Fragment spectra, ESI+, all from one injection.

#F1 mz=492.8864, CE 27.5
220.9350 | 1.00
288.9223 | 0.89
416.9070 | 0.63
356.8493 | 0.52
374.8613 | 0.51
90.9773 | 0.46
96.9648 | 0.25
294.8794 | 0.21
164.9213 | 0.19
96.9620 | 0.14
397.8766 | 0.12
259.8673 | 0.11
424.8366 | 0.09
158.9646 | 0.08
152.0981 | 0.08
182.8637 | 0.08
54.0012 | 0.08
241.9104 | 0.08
Reads as inorganic or metal-containing ion. The spectrum may be mixed. RT = 1985 s

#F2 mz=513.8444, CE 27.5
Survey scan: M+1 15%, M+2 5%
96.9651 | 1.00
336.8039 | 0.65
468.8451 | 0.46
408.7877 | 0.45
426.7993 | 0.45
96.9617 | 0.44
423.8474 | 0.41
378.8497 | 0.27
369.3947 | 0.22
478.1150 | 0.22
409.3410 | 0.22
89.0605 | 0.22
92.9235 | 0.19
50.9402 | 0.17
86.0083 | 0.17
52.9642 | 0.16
Reads as inorganic or metal-containing ion. RT = 1992 s

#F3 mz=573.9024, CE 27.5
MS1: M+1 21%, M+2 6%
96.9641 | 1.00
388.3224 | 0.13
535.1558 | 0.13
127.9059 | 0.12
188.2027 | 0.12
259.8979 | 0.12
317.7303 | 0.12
Reads as inorganic or metal-containing ion. RT = 1992 s

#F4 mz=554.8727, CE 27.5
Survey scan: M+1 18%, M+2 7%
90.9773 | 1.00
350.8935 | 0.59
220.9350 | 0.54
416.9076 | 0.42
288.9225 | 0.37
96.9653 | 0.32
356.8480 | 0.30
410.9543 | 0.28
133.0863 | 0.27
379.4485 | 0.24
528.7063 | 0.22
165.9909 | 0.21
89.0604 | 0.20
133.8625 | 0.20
Reads as inorganic or metal-containing ion. RT = 1994 s

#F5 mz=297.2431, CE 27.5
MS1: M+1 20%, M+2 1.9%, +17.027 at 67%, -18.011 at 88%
65.9135 | 1.00
279.2320 | 0.88 [C18H31O2+]
95.0862 | 0.87 [C7H11+]
81.0706 | 0.85 [C6H9+]
57.0708 | 0.61 [C4H9+]
96.9639 | 0.59
71.0863 | 0.54 [C5H11+]
121.1017 | 0.53 [C9H13+]
166.9169 | 0.51
83.0862 | 0.48 [C6H11+]
135.1173 | 0.46 [C10H15+]
250.9397 | 0.44
232.9291 | 0.41
67.0551 | 0.39 [C5H7+]
123.1174 | 0.38 [C9H15+]
109.1019 | 0.38 [C8H13+]
69.0707 | 0.35 [C5H9+]
261.2212 | 0.33 [C18H29O+]
141.1277 | 0.33 [C9H17O+]
65.9155 | 0.31
292.9865 | 0.30
107.0861 | 0.29 [C8H11+]
93.0706 | 0.28 [C7H9+]
243.2118 | 0.28 [C18H27+]
274.9755 | 0.28
164.9208 | 0.26
97.0654 | 0.22 [C6H9O+]
91.0549 | 0.21 [C7H7+]
133.1018 | 0.21 [C10H13+]
147.1172 | 0.19 [C11H15+]
131.0860 | 0.19 [C10H11+]
183.1389 | 0.17 [C11H19O2+]
79.0550 | 0.17 [C6H7+]
123.0808 | 0.16 [C8H11O+]
89.0604 | 0.16
99.0813 | 0.16 [C6H11O+]
Ion formula C18H33O3+; adduct and structure open. RT = 2001 s

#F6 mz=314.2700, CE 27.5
66.0031 | 1.00
96.9641 | 0.48
95.0861 | 0.38 [C7H11+]
279.2324 | 0.38 [C18H31O2+]
91.0549 | 0.34 [C7H7+]
92.0581 | 0.26
81.0706 | 0.25 [C6H9+]
109.1020 | 0.24 [C8H13+]
261.2216 | 0.20 [C18H29O+]
69.0706 | 0.19 [C5H9+]
123.1173 | 0.16 [C9H15+]
57.0707 | 0.15 [C4H9+]
71.0862 | 0.15 [C5H11+]
67.0550 | 0.15 [C5H7+]
85.1017 | 0.14 [C6H13+]
137.1328 | 0.14 [C10H17+]
83.0863 | 0.11 [C6H11+]
271.9393 | 0.11
89.0604 | 0.11
149.0964 | 0.11 [C10H13O+]
155.1431 | 0.11 [C10H19O+]
305.8520 | 0.11
111.0514 | 0.10
162.8529 | 0.09
Ion formula probably C18H36NO3+. The spectrum may be mixed. RT = 2032 s

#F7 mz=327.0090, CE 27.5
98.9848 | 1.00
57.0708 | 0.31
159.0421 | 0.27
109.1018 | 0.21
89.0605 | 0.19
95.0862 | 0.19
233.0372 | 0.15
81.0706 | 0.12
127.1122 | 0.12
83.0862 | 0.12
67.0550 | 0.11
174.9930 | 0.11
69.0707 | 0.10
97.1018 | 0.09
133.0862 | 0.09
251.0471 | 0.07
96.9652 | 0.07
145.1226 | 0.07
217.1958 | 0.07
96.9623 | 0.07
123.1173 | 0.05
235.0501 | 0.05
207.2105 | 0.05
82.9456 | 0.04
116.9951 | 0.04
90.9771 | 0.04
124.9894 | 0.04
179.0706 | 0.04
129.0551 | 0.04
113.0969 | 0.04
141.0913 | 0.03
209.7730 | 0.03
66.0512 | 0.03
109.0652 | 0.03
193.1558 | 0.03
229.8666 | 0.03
Ion formula probably C9H19Cl3O4P+. The spectrum may be mixed. RT = 2049 s

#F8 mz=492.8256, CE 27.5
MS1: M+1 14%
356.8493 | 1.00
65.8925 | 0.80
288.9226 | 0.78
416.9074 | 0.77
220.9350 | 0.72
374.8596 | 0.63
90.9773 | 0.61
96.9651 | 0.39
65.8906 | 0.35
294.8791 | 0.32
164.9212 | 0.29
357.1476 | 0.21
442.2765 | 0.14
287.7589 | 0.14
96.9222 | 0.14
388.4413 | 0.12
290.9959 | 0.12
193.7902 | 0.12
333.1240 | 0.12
Reads as inorganic or metal-containing ion. RT = 2051 s

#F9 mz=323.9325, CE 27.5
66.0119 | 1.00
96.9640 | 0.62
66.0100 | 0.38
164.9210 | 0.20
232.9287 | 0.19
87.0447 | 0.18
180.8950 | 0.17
Reads as inorganic or metal-containing ion. A better scan would help confirm this. The spectrum may be mixed. RT = 2070 s

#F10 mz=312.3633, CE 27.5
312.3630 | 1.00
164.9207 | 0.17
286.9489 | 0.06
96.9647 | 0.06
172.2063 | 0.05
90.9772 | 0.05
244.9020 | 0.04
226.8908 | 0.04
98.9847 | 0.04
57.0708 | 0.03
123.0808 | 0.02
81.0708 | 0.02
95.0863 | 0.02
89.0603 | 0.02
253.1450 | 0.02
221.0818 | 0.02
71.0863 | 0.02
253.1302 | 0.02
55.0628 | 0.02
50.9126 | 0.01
Small ions: 172.2063 C11H26N+, 95.0863 C7H11+, 89.0603 C4H9O2+. The spectrum may be mixed. RT = 2100 s

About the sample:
Organism or sample type: Homo sapiens
MS platform: Thermo Q Exactive Orbitrap
Extract: acetonitrile phase (polar lipids)
Material: adipose tissue
Clinical group: healthy
Sample: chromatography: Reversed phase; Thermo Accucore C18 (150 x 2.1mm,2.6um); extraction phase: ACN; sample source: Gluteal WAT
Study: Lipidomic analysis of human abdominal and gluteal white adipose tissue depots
